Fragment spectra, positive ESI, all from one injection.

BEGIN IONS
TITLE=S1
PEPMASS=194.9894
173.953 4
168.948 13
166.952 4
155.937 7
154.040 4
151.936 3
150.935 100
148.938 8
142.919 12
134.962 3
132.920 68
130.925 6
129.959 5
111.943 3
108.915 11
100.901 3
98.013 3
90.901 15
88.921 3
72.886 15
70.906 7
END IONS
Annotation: Likely inorganic or metal-containing ion. It comes off at 0.0 min.

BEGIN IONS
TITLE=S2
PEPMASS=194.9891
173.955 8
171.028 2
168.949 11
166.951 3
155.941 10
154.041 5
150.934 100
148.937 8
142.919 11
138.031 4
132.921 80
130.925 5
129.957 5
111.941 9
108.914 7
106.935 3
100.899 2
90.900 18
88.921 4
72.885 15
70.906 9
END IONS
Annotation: Likely inorganic or metal-containing ion. It comes off at 0.1 min.

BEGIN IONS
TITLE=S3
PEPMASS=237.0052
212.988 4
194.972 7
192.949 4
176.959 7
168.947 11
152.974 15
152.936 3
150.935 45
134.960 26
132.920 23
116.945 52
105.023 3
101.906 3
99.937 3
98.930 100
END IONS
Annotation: Likely inorganic or metal-containing ion. It comes off at 0.2 min.

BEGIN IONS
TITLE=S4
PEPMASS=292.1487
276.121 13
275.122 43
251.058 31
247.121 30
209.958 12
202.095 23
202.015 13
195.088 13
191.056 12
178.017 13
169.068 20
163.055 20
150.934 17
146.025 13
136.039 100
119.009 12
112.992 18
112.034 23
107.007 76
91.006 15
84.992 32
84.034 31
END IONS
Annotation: Losses from the precursor: NH3 to 275.122. Formula candidates: C13H27NO2PS+, score 0.09. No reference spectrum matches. It comes off at 0.5 min.

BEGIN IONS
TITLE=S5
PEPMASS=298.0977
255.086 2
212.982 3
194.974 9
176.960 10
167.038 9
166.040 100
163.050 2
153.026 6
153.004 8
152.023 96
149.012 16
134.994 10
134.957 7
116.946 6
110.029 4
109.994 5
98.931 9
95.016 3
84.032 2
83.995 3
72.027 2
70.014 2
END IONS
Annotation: Formula: undetermined. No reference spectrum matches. It comes off at 0.6 min.

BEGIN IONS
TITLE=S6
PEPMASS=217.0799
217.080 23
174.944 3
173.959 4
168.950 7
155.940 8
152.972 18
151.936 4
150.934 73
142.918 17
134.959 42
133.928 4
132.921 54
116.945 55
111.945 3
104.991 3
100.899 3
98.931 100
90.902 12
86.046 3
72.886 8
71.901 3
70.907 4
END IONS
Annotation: Likely inorganic or metal-containing ion. It comes off at 0.7 min.

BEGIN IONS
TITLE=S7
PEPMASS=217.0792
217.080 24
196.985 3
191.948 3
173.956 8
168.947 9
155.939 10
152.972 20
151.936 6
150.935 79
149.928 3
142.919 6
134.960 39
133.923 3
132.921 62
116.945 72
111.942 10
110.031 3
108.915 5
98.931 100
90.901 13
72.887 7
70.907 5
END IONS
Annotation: Likely inorganic or metal-containing ion. It comes off at 0.7 min.

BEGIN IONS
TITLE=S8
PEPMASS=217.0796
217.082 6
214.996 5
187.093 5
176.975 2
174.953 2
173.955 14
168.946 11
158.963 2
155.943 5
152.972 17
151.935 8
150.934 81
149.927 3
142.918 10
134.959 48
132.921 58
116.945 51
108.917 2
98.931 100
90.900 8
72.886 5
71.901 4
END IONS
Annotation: Likely inorganic or metal-containing ion. It comes off at 0.8 min.

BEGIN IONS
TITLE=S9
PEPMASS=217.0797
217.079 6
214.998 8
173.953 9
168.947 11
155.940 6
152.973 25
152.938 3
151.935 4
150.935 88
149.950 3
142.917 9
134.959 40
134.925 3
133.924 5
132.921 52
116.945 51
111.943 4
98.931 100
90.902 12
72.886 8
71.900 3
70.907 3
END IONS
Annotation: Likely inorganic or metal-containing ion. It comes off at 0.8 min.

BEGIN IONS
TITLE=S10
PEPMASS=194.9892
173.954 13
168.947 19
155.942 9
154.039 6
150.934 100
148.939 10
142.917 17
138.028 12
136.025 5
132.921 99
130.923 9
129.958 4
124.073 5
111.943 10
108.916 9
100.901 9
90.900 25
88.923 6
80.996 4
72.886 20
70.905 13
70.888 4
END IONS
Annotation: Likely inorganic or metal-containing ion. It comes off at 0.9 min.

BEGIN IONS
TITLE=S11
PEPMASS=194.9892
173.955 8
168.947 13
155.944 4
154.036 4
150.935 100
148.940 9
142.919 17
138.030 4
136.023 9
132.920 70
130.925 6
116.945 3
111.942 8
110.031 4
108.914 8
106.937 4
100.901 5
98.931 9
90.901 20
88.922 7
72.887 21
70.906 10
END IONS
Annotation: Likely inorganic or metal-containing ion. It comes off at 0.9 min.

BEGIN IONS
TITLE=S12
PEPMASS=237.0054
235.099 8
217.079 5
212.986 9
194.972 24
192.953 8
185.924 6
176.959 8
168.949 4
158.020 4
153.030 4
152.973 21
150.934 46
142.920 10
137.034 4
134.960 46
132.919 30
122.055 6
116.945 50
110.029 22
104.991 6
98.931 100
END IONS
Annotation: Likely inorganic or metal-containing ion. It comes off at 1.0 min.

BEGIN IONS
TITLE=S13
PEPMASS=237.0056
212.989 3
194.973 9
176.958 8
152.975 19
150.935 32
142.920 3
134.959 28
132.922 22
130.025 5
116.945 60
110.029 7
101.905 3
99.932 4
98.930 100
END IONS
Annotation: Likely inorganic or metal-containing ion. It comes off at 1.1 min.

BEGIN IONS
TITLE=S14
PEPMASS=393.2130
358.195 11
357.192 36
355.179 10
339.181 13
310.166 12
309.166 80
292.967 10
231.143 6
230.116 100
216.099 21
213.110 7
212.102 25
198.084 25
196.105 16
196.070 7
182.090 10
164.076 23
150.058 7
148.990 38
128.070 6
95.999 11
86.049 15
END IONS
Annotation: Losses from the precursor: 2 H2O to 357.192, 3 H2O to 339.181. Formula: undetermined. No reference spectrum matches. It comes off at 1.1 min.

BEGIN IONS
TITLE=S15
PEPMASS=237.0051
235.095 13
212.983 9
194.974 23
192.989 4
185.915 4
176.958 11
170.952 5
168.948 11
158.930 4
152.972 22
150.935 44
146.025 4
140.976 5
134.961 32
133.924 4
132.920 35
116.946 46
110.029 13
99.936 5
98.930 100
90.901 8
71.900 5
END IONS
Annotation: Likely inorganic or metal-containing ion. It comes off at 1.1 min.

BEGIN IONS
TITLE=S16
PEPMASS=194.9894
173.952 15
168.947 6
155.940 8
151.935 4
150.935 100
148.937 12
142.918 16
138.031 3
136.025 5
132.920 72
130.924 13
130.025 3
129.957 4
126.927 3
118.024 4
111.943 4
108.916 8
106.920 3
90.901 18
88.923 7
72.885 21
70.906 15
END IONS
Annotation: Likely inorganic or metal-containing ion. It comes off at 1.2 min.

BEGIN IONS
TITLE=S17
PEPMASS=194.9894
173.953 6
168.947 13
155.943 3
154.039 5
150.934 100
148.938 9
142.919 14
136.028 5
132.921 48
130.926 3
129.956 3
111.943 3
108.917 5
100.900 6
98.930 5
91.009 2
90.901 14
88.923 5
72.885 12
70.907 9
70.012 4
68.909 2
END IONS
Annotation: Likely inorganic or metal-containing ion. It comes off at 1.2 min.

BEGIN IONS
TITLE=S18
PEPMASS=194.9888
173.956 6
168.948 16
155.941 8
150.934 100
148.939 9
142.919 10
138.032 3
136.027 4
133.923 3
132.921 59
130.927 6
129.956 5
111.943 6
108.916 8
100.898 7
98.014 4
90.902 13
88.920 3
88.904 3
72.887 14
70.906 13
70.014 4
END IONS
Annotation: Likely inorganic or metal-containing ion. It comes off at 1.3 min.

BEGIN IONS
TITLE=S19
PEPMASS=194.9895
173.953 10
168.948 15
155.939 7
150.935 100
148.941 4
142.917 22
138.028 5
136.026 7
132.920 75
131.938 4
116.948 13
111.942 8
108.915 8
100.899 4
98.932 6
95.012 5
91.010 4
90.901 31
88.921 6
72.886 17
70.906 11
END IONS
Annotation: Likely inorganic or metal-containing ion. It comes off at 1.3 min.

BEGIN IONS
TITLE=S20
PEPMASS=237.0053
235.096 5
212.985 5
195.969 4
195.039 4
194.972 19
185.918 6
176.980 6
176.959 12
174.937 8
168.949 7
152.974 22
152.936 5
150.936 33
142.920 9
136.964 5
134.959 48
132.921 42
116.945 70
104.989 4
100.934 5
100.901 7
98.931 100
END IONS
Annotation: Likely inorganic or metal-containing ion. It comes off at 1.3 min.

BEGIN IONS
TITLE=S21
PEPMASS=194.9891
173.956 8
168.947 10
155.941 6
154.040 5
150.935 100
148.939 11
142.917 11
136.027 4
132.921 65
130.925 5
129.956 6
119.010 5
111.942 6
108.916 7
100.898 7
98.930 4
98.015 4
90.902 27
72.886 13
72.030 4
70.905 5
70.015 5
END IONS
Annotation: Likely inorganic or metal-containing ion. It comes off at 1.4 min.

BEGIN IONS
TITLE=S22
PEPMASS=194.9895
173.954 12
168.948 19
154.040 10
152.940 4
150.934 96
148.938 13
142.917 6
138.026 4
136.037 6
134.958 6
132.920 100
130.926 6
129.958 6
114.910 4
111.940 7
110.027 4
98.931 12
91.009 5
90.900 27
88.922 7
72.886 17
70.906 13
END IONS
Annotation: Likely inorganic or metal-containing ion. It comes off at 1.4 min.

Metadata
Organism or sample type: Xenorhabdus hominickii
Acquired on: impact HD
Extract: methanol
Strain: DSM 17903
Setting: growth temperature 28 C
Medium: DSMZ medium 830
Project: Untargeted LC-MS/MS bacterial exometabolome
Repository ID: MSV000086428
